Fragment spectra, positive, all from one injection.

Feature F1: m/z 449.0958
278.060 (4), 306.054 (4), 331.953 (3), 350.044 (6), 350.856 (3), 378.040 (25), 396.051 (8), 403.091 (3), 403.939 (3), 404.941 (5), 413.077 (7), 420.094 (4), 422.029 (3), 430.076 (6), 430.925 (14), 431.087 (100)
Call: No formula scored well. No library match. Elutes at 28.1 min.

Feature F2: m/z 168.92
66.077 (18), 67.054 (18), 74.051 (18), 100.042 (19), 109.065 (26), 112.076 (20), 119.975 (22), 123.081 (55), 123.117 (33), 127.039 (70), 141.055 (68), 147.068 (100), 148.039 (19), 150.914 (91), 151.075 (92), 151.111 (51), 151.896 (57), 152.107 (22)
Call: No formula scored well. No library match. Elutes at 28.1 min.

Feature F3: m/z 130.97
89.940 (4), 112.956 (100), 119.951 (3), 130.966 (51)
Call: Reads as inorganic or metal-containing ion. Elutes at 28.2 min.

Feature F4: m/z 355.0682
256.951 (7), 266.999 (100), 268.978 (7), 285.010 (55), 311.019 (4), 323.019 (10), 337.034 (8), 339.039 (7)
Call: Reads as siloxane background ion. Elutes at 28.3 min.

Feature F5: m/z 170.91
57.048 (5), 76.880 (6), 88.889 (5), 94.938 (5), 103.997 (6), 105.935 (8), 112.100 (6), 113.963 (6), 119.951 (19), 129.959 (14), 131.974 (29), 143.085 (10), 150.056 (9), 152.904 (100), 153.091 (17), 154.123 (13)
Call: Reads as inorganic or metal-containing ion. Elutes at 28.3 min.

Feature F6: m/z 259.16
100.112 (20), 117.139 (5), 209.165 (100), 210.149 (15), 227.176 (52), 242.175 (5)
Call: No formula scored well. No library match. Elutes at 28.4 min.

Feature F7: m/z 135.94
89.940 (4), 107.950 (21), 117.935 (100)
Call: Reads as inorganic or metal-containing ion. Elutes at 28.5 min.

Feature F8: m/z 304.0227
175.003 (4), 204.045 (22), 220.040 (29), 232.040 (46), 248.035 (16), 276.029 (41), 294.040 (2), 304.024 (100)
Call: Reads as metal adduct ion. Elutes at 28.6 min.

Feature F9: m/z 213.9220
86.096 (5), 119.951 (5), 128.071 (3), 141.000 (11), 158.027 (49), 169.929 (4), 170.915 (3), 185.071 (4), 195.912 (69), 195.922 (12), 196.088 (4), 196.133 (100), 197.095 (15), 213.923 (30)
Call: No formula scored well. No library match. Elutes at 28.7 min.

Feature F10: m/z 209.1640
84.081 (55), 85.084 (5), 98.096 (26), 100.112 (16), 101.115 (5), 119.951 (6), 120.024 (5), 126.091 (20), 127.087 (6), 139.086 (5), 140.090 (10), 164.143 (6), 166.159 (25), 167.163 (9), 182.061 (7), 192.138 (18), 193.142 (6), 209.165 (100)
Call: No formula scored well. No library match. Elutes at 28.9 min.

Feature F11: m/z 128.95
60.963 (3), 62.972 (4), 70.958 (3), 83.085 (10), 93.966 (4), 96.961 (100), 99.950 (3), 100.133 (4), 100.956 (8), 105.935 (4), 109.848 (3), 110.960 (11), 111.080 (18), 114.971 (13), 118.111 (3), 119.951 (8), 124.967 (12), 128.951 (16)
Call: Reads as inorganic or metal-containing ion. Elutes at 28.9 min.

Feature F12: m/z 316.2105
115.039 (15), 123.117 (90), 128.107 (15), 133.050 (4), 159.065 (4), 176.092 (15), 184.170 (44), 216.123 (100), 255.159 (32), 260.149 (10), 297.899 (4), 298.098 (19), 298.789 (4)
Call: No formula scored well. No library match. Elutes at 28.9 min.

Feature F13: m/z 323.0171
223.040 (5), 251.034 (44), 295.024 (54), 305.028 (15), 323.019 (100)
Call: No formula scored well. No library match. Elutes at 29.1 min.

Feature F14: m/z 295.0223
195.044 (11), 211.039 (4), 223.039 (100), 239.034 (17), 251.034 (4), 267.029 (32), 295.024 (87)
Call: No formula scored well. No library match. Elutes at 29.1 min.

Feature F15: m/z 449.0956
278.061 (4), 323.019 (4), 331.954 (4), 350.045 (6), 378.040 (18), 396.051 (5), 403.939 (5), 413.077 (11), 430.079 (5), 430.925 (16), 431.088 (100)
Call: No formula scored well. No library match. Elutes at 29.1 min.

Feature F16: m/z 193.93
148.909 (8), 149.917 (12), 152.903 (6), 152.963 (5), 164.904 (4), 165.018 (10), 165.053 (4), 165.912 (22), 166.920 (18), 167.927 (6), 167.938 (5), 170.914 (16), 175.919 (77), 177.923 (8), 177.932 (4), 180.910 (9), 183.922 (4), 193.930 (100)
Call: Reads as inorganic or metal-containing ion. Elutes at 29.2 min.

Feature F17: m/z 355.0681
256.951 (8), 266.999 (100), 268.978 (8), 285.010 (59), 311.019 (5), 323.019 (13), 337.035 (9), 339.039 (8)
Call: Reads as siloxane background ion. Elutes at 29.3 min.

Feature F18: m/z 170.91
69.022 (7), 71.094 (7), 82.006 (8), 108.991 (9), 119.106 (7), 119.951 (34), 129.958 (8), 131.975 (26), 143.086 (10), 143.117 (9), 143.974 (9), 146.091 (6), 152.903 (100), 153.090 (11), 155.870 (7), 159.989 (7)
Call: Reads as inorganic or metal-containing ion. Elutes at 29.3 min.

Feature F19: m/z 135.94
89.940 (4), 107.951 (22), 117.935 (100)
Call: Reads as inorganic or metal-containing ion. Elutes at 29.5 min.

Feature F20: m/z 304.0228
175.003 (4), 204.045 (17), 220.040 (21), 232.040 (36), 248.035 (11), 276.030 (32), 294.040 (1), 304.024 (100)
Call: Reads as metal adduct ion. Elutes at 29.6 min.

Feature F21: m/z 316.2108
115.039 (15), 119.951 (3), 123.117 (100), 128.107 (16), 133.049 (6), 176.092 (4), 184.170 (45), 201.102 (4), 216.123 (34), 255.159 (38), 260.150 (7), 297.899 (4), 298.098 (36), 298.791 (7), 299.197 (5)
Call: No formula scored well. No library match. Elutes at 30.0 min.

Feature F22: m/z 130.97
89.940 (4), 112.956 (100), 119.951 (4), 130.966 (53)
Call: Reads as inorganic or metal-containing ion. Elutes at 30.0 min.

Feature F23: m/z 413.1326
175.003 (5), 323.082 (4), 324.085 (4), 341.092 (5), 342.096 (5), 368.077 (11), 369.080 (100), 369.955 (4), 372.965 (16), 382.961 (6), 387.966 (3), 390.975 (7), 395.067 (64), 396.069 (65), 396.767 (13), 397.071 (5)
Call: Reads as iron adduct ion (FeC14H31NO9+). Elutes at 30.1 min.

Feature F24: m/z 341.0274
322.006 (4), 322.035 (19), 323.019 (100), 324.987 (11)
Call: No formula scored well. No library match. Elutes at 30.2 min.

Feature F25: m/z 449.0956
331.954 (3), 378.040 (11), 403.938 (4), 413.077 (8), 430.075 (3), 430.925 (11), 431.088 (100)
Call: No formula scored well. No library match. Elutes at 30.2 min.

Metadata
Source given for the study: environmental samples
MS platform: LTQ Orbitrap Velos Pro
This injection: material: stream water; microcosm type: biotic; time: day 0; treatment: DBNPA biocide; setting: East Elk stream; health: hydraulic fracturing unimpacted
Study: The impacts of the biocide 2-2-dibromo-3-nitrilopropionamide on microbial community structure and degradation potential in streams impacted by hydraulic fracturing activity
